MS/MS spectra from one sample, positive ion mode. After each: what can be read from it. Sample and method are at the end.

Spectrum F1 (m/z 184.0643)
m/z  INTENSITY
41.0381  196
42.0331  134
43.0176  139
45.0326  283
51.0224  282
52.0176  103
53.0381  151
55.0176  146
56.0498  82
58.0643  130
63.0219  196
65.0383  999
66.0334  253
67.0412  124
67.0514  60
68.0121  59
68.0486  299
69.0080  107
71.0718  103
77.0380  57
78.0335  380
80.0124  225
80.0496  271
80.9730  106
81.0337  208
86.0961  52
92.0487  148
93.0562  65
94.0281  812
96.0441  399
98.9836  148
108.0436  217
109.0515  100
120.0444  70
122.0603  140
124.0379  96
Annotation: Small ions: 86.0961 C5H12N+, 80.0496 C5H6N+, 78.0335 C5H4N+, 77.0380 C6H5+, 66.0334 C4H4N+, 65.0383 C5H5+, 56.0498 C3H6N+, 53.0381 C4H5+, 52.0176 C3H2N+, 51.0224 C4H3+, 41.0381 C3H5+. Formula candidates: C5H14NO4S+, score 0.20. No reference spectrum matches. RT = 14.0 min

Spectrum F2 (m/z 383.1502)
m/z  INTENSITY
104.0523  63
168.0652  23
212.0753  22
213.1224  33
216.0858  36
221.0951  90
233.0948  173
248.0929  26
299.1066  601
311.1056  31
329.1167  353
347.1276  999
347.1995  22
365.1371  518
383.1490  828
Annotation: Ion formula probably C14H27N2O8S+. Estimated probability 0.64. RT = 5.2 min.
Structure candidates for C14H26N2O8S [M+H]+, most likely first: CSCCC(NCC(=O)C(O)C(O)C(O)CO)C(=O)NC(C)C(=O)O (in silico), p=0.11 | not listed, p=0.89
Fragment ions: m/z 104.0523 C4H10NS+ | m/z 221.0951 C8H17N2O3S+ | m/z 233.0948 C9H17N2O3S+ | m/z 329.1167 C14H21N2O5S+ (3 H2O lost) | m/z 347.1276 C14H23N2O6S+ (2 H2O lost) | m/z 365.1371 C14H25N2O7S+ (H2O lost) | m/z 383.1490 C14H27N2O8S+ (precursor)

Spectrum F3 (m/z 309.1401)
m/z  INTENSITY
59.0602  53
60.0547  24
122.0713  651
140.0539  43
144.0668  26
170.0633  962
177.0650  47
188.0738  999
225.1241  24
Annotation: [M]+ of C14H21N4O2S, probably Cc1ncc(C[n+]2c(CCO)sc(CCO)c2C)c(N)n1. Likely class: Diazines. Estimated probability 0.74. RT = 19.1 min.
Structure candidates for C14H21N4O2S [M]+, most likely first: Cc1ncc(C[n+]2c(CCO)sc(CCO)c2C)c(N)n1, p=0.74 | not listed, p=0.26
Fragment ions: m/z 59.0602 C2H7N2+ | m/z 122.0713 C6H8N3+ (*Cc1cnc(C)nc1N) | m/z 170.0633 C8H12NOS+ | m/z 177.0650 C9H9N2O2+ | m/z 188.0738 C8H14NO2S+

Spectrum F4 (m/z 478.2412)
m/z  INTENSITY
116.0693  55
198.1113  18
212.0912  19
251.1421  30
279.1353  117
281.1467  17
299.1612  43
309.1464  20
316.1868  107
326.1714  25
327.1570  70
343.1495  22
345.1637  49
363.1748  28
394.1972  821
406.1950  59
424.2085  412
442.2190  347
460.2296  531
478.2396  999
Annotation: Formula candidates: C20H36N3O10+, score 0.24. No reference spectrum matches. RT = 8.9 min

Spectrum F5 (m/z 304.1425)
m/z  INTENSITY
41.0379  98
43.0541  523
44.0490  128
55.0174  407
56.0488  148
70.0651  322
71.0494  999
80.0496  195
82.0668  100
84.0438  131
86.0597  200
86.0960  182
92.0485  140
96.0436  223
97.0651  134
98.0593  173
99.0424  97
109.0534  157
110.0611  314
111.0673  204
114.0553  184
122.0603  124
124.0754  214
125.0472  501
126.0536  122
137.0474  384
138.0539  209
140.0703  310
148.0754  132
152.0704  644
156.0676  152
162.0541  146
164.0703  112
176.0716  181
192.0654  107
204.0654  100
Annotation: Small ions: 152.0704 C8H10NO2+, 140.0703 C7H10NO2+, 124.0754 C7H10NO+, 122.0603 C7H8NO+, 114.0553 C5H8NO2+, 97.0651 C6H9O+, 86.0960 C5H12N+, 86.0597 C4H8NO+, 84.0438 C4H6NO+, 80.0496 C5H6N+, 71.0494 C4H7O+, 70.0651 C4H8N+, 55.0174 C3H3O+, 44.0490 C2H6N+, 43.0541 C3H7+. Often a marker: 86.0960 (leucine or isoleucine immonium), 70.0651 (proline immonium); isomers are possible. Formula: undetermined. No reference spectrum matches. RT = 13.9 min

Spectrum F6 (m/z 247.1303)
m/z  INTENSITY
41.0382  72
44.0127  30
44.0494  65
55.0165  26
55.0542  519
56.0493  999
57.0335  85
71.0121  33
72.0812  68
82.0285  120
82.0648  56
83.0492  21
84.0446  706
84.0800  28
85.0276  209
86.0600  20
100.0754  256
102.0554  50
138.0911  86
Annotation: Tentatively 2-(5-aminopentanoylamino)pentanedioic acid, NCCCCC(=O)NC(CCC(=O)O)C(=O)O (C10H18N2O5, [M+H]+). Likely class: Carboxylic acids and derivatives. Estimated probability 0.67. RT = 18.2 min.
Structure candidates for C10H18N2O5 [M+H]+, most likely first: 2-(5-aminopentanoylamino)pentanedioic acid, NCCCCC(=O)NC(CCC(=O)O)C(=O)O, p=0.67 | not listed, p=0.33
Fragment ions: m/z 41.0382 C3H5+ | m/z 44.0494 C2H6N+ | m/z 55.0542 C4H7+ | m/z 56.0493 C3H6N+ | m/z 57.0335 C3H5O+ | m/z 72.0812 C4H10N+ | m/z 82.0285 C4H4NO+ | m/z 82.0648 C5H8N+ | m/z 84.0446 C4H6NO+ | m/z 85.0276 C4H5O2+ | m/z 100.0754 C5H10NO+ | m/z 102.0554 C4H8NO2+ | m/z 138.0911 C8H12NO+

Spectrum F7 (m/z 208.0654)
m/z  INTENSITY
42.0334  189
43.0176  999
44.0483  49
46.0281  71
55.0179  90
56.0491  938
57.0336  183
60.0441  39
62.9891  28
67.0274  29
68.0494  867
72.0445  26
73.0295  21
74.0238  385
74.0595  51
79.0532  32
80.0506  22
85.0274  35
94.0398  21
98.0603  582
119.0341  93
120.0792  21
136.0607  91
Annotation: Likely formula C7H13NO4S ([M+H]+, ion C7H14NO4S+). Likely class: Carboxylic acids and derivatives. Estimated probability 0.79. RT = 10.7 min.
Structure candidates for C7H13NO4S [M+H]+, most likely first: N-Acetylmethionine sulfoxide, CC(=O)NC(CCS(C)=O)C(=O)O, p=0.16 | not listed, p=0.84
Fragment ions: m/z 42.0334 C2H4N+ | m/z 43.0176 C2H3O+ | m/z 46.0281 CH4NO+ | m/z 55.0179 C3H3O+ | m/z 56.0491 C3H6N+ | m/z 57.0336 C3H5O+ | m/z 68.0494 C4H6N+ | m/z 74.0238 C2H4NO2+ | m/z 74.0595 C3H8NO+ | m/z 98.0603 C5H8NO+ | m/z 119.0341 C4H7O4+ (C3H7NS lost) | m/z 136.0607 C4H10NO4+ (C3H4S lost)

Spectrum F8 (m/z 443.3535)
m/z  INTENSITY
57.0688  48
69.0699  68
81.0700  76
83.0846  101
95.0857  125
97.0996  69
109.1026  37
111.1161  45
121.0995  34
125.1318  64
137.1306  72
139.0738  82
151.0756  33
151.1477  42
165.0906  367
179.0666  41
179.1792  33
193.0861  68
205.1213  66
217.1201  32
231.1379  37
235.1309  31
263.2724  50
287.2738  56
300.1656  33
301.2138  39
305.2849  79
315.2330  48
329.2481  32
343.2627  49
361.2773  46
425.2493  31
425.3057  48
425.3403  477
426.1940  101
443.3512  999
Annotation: Ion formula probably C29H47O3+. Estimated probability 0.80. RT = 3.7 min.
Fragment ions: m/z 57.0688 C4H9+ | m/z 69.0699 C5H9+ | m/z 81.0700 C6H9+ | m/z 83.0846 C6H11+ | m/z 95.0857 C7H11+ | m/z 111.1161 C8H15+ | m/z 125.1318 C9H17+ | m/z 151.0756 C9H11O2+ | m/z 151.1477 C11H19+ | m/z 165.0906 C10H13O2+ | m/z 179.1792 C13H23+ | m/z 193.0861 C11H13O3+ | m/z 205.1213 C13H17O2+ | m/z 231.1379 C15H19O2+ | m/z 263.2724 C19H35+ | m/z 287.2738 C21H35+ | m/z 343.2627 C23H35O2+ | m/z 425.3403 C29H45O2+ (H2O lost) | m/z 443.3512 C29H47O3+ (precursor)

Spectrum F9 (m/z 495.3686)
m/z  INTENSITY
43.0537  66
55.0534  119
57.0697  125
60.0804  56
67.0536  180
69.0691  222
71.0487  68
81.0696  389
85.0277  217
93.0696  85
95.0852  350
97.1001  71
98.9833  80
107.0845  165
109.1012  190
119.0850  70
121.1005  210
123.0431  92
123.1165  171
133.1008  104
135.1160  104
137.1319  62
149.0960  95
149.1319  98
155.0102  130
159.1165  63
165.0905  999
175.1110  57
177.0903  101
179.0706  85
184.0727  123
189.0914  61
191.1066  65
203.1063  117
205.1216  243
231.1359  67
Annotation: Small ions: 159.1165 C12H15+, 149.1319 C11H17+, 149.0960 C10H13O+, 137.1319 C10H17+, 133.1008 C10H13+, 123.1165 C9H15+, 121.1005 C9H13+, 119.0850 C9H11+, 109.1012 C8H13+, 95.0852 C7H11+, 93.0696 C7H9+, 81.0696 C6H9+, 71.0487 C4H7O+, 60.0804 C3H10N+, 57.0697 C4H9+, 43.0537 C3H7+. Formula: undetermined. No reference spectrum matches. RT = 3.8 min

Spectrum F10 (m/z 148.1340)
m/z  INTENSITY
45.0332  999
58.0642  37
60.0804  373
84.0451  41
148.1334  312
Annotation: Tentatively 2-(2-hydroxyethoxy)ethyl-trimethylazanium, C[N+](C)(C)CCOCCO (C7H18NO2, [M]+). Likely class: Organonitrogen compounds. Estimated probability 0.67. RT = 19.7 min.
Structure candidates for C7H18NO2 [M]+, most likely first: 2-(2-hydroxyethoxy)ethyl-trimethylazanium, C[N+](C)(C)CCOCCO, p=0.67 | not listed, p=0.33
Fragment ions: m/z 45.0332 C2H5O+ | m/z 60.0804 C3H10N+ (C4H8O2 lost) | m/z 148.1334 C7H18NO2+ (precursor)

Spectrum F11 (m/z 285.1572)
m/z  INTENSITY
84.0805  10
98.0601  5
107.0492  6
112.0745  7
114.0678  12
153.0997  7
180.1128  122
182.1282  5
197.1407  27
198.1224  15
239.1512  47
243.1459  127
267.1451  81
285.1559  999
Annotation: Likely formula C12H20N4O4 ([M+H]+, ion C12H21N4O4+). Likely class: Carboxylic acids and derivatives. Estimated probability 0.94. RT = 10.4 min.
Fragment ions: m/z 84.0805 C5H10N+ | m/z 98.0601 C5H8NO+ | m/z 107.0492 C7H7O+ | m/z 180.1128 C9H14N3O+ | m/z 267.1451 C12H19N4O3+ (H2O lost) | m/z 285.1559 C12H21N4O4+ (precursor)

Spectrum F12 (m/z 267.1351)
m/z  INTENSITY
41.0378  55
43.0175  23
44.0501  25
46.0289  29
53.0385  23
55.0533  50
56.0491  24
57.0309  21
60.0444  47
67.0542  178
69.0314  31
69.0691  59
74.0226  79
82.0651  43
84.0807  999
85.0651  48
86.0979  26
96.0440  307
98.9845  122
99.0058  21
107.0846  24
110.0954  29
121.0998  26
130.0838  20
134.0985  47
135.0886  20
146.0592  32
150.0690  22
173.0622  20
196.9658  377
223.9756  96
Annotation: Ion formula probably C13H19N2O4+. Likely class: Carboxylic acids and derivatives. Estimated probability 0.82. RT = 6.5 min.
Fragment ions: m/z 41.0378 C3H5+ | m/z 55.0533 C4H7+ | m/z 60.0444 C2H6NO+ | m/z 67.0542 C5H7+ | m/z 69.0691 C5H9+ | m/z 74.0226 C2H4NO2+ | m/z 82.0651 C5H8N+ | m/z 84.0807 C5H10N+ | m/z 85.0651 C5H9O+ | m/z 96.0440 C5H6NO+

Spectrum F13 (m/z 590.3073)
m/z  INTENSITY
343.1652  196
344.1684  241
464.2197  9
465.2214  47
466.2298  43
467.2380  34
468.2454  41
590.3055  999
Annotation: Likely formula C33H40N4O6 ([M+H]+, ion C33H41N4O6+). The selected precursor is its M+1 isotope peak. Estimated probability 0.73. RT = 4.1 min

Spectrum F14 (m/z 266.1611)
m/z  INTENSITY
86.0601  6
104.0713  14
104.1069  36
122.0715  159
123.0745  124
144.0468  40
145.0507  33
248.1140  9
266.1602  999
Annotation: Ion formula C11H24NO6+; adduct and structure open. This scan alone may not settle the call. RT = 23.2 min

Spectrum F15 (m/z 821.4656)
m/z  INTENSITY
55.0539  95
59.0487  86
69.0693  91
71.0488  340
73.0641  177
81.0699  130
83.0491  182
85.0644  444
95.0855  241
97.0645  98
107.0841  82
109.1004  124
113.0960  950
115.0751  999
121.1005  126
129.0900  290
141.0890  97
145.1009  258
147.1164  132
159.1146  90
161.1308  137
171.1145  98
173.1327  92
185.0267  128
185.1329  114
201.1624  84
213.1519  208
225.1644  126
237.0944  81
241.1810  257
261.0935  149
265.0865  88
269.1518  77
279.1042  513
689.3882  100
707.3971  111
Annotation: Small ions: 173.1327 C13H17+, 147.1164 C11H15+, 145.1009 C11H13+, 121.1005 C9H13+, 115.0751 C6H11O2+, 113.0960 C7H13O+, 97.0645 C6H9O+, 95.0855 C7H11+, 85.0644 C5H9O+, 83.0491 C5H7O+, 81.0699 C6H9+, 71.0488 C4H7O+, 69.0693 C5H9+, 59.0487 C3H7O+, 55.0539 C4H7+. Formula: undetermined. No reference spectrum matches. RT = 3.5 min

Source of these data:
Organism or sample type: Mus musculus
MS platform: Agilent 6545 series quadrupole
This injection: time: day 14; material: feces; mouse group: C; strain: C57BL/6
Title: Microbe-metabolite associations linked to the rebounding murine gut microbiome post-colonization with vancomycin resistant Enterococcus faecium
